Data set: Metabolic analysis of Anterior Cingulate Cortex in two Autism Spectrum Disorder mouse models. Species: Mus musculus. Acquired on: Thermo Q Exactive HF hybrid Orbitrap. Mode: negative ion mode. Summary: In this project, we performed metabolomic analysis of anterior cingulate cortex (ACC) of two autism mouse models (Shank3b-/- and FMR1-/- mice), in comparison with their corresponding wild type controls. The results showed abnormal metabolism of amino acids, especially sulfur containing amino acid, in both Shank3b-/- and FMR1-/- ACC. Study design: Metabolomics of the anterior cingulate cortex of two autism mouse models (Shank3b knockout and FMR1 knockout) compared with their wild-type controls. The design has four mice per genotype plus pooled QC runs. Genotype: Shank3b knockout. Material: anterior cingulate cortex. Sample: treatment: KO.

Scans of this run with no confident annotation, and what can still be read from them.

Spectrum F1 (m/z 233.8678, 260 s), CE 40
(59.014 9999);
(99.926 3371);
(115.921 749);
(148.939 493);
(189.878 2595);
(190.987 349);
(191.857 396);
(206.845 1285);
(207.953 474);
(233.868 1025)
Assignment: Likely inorganic or metal-containing ion. Confidence 0.80.

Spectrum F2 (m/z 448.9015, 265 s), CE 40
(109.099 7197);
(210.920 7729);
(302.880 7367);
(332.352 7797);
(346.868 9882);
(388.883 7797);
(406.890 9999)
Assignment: Likely inorganic or metal-containing ion. Confidence 0.65.

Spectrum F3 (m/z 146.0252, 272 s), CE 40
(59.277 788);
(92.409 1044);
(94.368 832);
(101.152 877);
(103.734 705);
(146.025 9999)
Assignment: Composition C8H4NO2-; not identified further. This scan alone may not settle the call.

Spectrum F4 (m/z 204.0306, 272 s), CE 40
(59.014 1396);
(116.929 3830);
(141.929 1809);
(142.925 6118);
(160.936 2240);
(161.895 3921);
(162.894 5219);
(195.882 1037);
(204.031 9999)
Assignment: Likely inorganic or metal-containing ion. Confidence 0.80.

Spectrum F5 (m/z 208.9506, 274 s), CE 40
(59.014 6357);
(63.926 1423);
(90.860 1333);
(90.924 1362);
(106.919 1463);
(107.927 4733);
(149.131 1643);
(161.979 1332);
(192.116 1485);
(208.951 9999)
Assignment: Likely inorganic or metal-containing ion. This scan alone may not settle the call. Confidence 0.78.

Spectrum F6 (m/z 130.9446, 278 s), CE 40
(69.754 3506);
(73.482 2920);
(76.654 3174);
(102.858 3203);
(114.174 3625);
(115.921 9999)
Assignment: Likely inorganic or metal-containing ion. This scan alone may not settle the call. Confidence 0.78.

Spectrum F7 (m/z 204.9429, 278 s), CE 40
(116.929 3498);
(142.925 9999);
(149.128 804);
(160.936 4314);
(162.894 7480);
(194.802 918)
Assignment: Likely inorganic or metal-containing ion. Confidence 0.80.

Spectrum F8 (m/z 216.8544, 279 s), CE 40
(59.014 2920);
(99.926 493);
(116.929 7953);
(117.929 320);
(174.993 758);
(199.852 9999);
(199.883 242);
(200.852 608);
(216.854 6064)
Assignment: Likely inorganic or metal-containing ion. Confidence 0.80.

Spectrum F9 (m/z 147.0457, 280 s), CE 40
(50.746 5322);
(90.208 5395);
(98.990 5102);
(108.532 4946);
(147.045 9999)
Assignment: Composition C9H7O2-; not identified further. This scan alone may not settle the call. Some main peaks are unassigned, so the spectrum may be mixed.

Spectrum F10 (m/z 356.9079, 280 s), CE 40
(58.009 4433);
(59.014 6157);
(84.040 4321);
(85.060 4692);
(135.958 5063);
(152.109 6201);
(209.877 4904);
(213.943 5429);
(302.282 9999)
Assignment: Likely inorganic or metal-containing ion. This scan alone may not settle the call. Confidence 0.78.

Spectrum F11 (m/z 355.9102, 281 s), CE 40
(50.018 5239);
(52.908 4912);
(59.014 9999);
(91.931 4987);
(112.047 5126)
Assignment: Likely inorganic or metal-containing ion. This scan alone may not settle the call. Confidence 0.78.

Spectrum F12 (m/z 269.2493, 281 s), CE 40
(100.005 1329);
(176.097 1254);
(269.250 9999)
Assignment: Tentative composition C17H33O2-. This scan alone may not settle the call.

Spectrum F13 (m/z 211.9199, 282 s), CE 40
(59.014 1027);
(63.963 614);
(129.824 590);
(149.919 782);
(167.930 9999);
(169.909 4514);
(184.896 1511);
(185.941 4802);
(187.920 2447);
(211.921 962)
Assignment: Likely inorganic or metal-containing ion. Confidence 0.80.

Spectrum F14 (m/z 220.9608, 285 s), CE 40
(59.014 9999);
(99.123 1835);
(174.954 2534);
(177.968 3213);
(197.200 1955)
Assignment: Likely inorganic or metal-containing ion. This scan alone may not settle the call. Confidence 0.78.

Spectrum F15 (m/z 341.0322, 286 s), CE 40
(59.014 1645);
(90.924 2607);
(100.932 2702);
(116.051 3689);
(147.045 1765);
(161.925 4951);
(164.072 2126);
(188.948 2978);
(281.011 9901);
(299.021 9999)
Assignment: Precursor loses C2H2O to 299.021, C2H4O2 to 281.011. No formula scored well. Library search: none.
